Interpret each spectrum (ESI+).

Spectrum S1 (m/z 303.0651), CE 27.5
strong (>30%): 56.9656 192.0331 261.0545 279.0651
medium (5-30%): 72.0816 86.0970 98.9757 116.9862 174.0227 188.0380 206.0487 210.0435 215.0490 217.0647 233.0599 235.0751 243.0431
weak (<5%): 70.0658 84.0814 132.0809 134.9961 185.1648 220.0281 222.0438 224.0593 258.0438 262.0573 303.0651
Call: Reads as calcium adduct ion (CaC13H15N2O4+). (p = 0.72).

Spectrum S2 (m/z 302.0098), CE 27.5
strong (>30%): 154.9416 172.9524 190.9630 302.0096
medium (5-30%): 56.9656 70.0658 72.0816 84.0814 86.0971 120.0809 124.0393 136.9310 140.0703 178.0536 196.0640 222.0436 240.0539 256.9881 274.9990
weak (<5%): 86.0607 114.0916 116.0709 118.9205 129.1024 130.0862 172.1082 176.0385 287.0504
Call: Reads as metal adduct ion. (p = 0.56).

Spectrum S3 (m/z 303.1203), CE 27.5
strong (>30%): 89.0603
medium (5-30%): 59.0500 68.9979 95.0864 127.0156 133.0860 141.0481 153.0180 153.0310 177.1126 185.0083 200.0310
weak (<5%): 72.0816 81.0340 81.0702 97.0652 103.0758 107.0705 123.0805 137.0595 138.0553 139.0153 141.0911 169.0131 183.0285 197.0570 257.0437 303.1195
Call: Candidate ion formulas, none certain: C10H24O8P+ (60% of fragment height). By mass alone: 133.0860 C6H13O3+, 89.0603 C4H9O2+. Possible markers: 133.0860 (polyethylene glycol unit), 89.0603 (polyethylene glycol unit).

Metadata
Study organism: Scutellaria barbata
MS platform: Q Exactive
Data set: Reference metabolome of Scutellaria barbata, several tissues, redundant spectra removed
